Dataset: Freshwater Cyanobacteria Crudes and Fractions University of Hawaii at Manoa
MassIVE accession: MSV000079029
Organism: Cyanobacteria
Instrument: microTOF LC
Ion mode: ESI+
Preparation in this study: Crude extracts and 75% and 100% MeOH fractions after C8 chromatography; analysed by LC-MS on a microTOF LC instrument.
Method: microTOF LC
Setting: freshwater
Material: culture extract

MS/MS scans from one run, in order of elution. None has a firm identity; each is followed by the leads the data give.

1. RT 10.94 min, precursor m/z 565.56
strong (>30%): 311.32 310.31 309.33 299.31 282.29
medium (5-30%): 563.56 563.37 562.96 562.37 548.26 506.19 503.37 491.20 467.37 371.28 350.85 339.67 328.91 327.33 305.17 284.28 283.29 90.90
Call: The ion is C36H73N2O2+. This scan alone may not settle the call.

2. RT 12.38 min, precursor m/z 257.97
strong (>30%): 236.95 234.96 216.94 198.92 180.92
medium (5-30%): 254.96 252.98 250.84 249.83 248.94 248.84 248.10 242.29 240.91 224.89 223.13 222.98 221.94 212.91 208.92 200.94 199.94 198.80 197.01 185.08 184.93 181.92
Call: Likely inorganic or metal-containing ion. Confidence 0.65.

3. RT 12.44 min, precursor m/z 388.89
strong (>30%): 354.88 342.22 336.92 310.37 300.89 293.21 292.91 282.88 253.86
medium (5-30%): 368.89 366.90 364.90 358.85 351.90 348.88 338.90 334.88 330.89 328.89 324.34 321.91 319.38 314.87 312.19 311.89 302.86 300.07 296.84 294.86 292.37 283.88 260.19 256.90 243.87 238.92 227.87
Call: Likely inorganic or metal-containing ion. Confidence 0.65.

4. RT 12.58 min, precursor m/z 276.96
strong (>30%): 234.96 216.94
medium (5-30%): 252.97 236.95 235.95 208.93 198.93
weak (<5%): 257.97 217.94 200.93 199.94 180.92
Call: Likely inorganic or metal-containing ion. Confidence 0.80.

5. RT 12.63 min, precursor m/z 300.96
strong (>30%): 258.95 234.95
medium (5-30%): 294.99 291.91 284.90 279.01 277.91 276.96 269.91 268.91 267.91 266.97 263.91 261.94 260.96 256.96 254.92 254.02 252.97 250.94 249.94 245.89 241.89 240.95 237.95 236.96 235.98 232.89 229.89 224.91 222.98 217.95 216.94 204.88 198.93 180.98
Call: Likely inorganic or metal-containing ion. Confidence 0.65.

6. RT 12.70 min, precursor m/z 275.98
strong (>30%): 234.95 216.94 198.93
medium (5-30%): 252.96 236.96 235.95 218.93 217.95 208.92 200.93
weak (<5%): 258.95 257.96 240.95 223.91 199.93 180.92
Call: Likely inorganic or metal-containing ion. Confidence 0.80.

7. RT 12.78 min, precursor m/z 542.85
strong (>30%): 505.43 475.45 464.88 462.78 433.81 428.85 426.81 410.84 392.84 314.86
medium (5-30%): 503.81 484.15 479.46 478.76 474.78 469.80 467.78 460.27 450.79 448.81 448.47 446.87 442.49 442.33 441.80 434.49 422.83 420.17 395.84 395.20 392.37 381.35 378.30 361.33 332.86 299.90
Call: Likely inorganic or metal-containing ion. Confidence 0.65.

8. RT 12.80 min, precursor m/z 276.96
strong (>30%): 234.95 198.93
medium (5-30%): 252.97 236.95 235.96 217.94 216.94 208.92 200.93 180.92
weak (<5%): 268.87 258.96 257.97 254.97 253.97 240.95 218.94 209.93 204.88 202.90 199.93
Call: Likely inorganic or metal-containing ion. Confidence 0.80.

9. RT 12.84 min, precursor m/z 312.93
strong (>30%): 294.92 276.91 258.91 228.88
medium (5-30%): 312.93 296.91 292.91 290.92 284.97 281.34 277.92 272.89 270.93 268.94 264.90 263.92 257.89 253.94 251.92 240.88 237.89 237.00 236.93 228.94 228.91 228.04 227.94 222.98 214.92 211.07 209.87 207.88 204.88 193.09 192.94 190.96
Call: Likely inorganic or metal-containing ion. Confidence 0.65.

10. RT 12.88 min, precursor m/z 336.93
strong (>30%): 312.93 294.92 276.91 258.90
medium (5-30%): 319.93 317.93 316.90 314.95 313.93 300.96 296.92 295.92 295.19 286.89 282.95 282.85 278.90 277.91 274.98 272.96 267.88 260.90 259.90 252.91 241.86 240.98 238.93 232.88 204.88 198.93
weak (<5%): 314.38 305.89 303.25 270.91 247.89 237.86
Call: Likely inorganic or metal-containing ion. Confidence 0.65.

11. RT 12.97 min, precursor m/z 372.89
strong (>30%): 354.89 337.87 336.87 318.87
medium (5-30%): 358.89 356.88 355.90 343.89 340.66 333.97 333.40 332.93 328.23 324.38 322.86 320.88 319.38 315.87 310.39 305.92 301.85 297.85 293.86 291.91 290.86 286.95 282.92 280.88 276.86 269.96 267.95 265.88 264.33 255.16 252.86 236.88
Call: Likely inorganic or metal-containing ion. Confidence 0.65.

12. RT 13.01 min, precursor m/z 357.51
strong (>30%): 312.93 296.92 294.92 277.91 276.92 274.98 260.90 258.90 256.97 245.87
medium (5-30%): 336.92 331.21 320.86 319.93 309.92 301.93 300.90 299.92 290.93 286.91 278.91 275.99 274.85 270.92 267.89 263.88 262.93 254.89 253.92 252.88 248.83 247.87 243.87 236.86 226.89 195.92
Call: Likely inorganic or metal-containing ion. Confidence 0.65.

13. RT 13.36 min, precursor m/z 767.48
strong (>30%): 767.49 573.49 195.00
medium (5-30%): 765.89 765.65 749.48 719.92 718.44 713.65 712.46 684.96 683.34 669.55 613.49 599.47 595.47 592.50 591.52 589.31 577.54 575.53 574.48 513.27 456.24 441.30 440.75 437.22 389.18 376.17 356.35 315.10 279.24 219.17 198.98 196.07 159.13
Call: Tentative composition C40H73NaO10P+.

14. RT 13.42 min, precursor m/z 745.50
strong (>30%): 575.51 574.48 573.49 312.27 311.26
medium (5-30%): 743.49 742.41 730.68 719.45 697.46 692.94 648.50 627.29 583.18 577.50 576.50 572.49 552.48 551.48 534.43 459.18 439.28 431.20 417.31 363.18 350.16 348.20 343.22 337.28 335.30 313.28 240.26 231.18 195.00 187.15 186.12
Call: Likely formula C40H73O10P ([M+H]+, ion C40H74O10P+).

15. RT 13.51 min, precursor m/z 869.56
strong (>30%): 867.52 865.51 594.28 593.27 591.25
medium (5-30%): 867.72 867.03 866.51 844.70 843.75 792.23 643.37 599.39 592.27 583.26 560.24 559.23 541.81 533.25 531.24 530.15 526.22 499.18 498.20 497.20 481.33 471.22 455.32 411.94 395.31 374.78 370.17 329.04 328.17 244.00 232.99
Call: Tentative composition C55H73N4O5+.
